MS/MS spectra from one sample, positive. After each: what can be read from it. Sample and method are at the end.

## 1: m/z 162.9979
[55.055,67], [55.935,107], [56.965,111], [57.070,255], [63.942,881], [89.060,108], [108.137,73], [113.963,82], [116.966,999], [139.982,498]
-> Likely inorganic or metal-containing ion. It comes off at 6.7 min.

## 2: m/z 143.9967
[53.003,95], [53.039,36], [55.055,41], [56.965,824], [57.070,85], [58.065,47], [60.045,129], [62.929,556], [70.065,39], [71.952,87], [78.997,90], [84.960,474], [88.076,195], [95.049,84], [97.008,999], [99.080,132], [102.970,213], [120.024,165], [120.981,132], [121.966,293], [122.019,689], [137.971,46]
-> Likely inorganic or metal-containing ion. A better scan would help confirm this. It comes off at 6.8 min.

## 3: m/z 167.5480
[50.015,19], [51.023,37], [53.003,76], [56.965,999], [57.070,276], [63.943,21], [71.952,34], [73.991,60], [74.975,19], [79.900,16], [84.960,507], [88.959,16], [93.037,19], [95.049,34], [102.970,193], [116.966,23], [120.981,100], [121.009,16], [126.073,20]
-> Likely inorganic or metal-containing ion. It comes off at 6.7 min.

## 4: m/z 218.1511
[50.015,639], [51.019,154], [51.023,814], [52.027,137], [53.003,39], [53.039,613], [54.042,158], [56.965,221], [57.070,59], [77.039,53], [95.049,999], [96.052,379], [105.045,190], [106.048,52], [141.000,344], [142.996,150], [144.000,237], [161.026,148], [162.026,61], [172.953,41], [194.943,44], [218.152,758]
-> C12H21NNaO+; most likely C12H21NO as [M+Na]+. No structure assigned. This ion alone may not settle the call. It comes off at 6.9 min.
Peak formulas, by exact mass: 218.152: C12H21NNaO+ (precursor); 95.049: C6H7O+; 77.039: C6H5+; 57.070: C4H9+; 53.039: C4H5+; 51.023: C4H3+; 50.015: C4H2+•

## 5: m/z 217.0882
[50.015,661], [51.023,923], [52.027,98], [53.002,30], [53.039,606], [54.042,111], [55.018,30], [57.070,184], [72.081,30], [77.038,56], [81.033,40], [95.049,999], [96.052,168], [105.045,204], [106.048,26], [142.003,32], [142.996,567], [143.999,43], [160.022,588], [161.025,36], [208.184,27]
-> Low-mass fragments fit 95.049 C6H7O+, 57.070 C4H9+, 53.039 C4H5+, 51.023 C4H3+. Formula candidates: C10H17O3S+ 0.08. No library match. It comes off at 6.9 min.

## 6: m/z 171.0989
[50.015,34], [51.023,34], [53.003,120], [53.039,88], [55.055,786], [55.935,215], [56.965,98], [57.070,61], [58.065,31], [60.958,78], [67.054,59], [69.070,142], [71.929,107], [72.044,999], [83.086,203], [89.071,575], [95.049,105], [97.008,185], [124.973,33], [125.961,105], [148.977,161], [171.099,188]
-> Low-mass fragments fit 95.049 C6H7O+, 57.070 C4H9+. No confident formula. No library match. It comes off at 6.7 min.

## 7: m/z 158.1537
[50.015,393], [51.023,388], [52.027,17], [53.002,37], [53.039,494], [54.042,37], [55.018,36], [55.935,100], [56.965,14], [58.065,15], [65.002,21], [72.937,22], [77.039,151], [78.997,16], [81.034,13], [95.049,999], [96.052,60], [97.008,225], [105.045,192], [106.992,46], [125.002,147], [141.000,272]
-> Tentative composition C9H20NO+. This spectrum alone may not be enough to confirm it. Much of the strong signal is not assigned to this ion. It comes off at 6.7 min.

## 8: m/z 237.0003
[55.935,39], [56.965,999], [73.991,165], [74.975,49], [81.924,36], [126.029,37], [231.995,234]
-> Likely inorganic or metal-containing ion. It comes off at 6.8 min.

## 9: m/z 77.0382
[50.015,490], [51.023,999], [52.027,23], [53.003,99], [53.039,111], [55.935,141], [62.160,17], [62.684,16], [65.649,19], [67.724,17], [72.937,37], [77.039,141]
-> Tentative composition C6H5+. It comes off at 6.8 min.
Structure candidates for C6H6O [M+H-H2O]+, most likely first: Phenol, Oc1ccccc1, p=0.40; something else, p=0.60
Peak formulas, by exact mass: 77.039: C6H5+ (precursor); 51.023: C4H3+; 50.015: C4H2+•

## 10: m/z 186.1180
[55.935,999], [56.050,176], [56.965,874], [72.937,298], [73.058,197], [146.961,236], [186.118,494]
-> Tentative composition C8H18NaO3+. The selected precursor is its M+1 isotope peak. It comes off at 6.8 min.

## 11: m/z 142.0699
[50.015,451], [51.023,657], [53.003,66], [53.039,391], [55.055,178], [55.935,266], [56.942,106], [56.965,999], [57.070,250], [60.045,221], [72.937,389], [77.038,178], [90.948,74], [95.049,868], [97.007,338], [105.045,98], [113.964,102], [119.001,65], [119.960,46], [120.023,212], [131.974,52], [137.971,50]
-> Low-mass fragments fit 57.070 C4H9+, 55.055 C4H7+, 53.039 C4H5+, 51.023 C4H3+. No confident formula. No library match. It comes off at 6.8 min.

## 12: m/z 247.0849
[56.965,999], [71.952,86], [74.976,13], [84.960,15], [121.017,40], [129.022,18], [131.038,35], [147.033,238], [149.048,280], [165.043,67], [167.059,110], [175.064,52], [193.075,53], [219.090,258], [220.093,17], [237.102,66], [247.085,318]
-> Probably not a sample metabolite as such: calcium adduct ion, CaC9H19O5+. It comes off at 6.8 min.

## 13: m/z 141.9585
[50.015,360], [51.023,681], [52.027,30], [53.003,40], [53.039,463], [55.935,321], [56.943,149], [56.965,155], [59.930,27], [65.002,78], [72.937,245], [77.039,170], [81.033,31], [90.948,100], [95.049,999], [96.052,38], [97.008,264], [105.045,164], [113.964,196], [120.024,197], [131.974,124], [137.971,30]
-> Probably not a sample metabolite as such: iron adduct ion, FeC3H4NO2+. It comes off at 6.7 min.

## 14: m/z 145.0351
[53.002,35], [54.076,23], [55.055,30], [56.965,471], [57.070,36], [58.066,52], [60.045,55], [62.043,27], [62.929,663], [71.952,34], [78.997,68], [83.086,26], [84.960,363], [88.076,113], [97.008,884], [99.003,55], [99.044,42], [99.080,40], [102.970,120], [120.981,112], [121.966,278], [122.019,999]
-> No confident formula. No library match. It comes off at 6.7 min.

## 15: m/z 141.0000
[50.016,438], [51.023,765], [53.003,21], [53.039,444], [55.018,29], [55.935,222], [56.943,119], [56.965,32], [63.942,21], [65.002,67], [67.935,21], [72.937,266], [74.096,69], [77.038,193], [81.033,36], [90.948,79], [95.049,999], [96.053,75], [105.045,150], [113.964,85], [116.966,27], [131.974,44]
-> The ion is C6H5O2S+. Class: Benzene and substituted derivatives. It comes off at 6.7 min.
Peak formulas, by exact mass: 77.038: C6H5+; 65.002: C4HO+; 53.039: C4H5+; 51.023: C4H3+; 50.016: C4H2+•

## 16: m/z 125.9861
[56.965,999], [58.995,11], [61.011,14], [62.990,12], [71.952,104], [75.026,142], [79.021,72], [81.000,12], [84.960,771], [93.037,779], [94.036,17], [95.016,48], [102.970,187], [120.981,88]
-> Likely inorganic or metal-containing ion. It comes off at 6.7 min.

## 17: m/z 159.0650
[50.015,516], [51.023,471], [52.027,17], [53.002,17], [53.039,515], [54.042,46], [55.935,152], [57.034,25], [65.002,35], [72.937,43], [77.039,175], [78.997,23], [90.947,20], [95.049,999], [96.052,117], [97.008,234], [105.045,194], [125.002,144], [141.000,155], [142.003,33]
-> C7H11O4+; most likely C7H10O4 as [M+H]+. No structure assigned. It comes off at 6.9 min.
Peak formulas, by exact mass: 95.049: C6H7O+; 77.039: C6H5+; 53.039: C4H5+; 51.023: C4H3+; 50.015: C4H2+•

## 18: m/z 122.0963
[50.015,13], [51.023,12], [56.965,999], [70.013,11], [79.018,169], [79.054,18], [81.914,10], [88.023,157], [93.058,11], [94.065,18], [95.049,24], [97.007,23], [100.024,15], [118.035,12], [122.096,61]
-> The ion is C8H12N+. A better scan would help confirm this. Much of the strong signal is not assigned to this ion. It comes off at 6.8 min.

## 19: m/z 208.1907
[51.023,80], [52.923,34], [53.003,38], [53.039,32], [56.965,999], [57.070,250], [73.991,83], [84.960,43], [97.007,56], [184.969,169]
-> No confident formula. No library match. It comes off at 6.8 min.

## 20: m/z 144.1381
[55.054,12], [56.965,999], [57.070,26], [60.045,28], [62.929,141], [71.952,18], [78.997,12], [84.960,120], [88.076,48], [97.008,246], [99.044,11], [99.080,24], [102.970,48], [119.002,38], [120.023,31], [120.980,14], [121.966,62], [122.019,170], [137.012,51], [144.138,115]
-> The ion is C8H18NO+. A better scan would help confirm this. Much of the strong signal is not assigned to this ion. It comes off at 6.9 min.

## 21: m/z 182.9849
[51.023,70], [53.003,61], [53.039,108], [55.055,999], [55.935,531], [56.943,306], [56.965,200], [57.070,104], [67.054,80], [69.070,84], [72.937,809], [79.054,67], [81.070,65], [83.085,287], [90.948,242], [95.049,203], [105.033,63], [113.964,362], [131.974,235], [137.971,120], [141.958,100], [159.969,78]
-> Probably not a sample metabolite as such: iron adduct ion, FeC5H7N2O2+. It comes off at 6.7 min.

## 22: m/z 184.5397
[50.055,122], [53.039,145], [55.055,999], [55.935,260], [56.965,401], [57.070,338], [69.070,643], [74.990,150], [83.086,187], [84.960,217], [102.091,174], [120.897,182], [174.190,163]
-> No confident formula. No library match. It comes off at 6.8 min.

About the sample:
Source: Homo sapiens
Instrument: Q Exactive
Clinical group: first episode psychosis
Material: plasma
Data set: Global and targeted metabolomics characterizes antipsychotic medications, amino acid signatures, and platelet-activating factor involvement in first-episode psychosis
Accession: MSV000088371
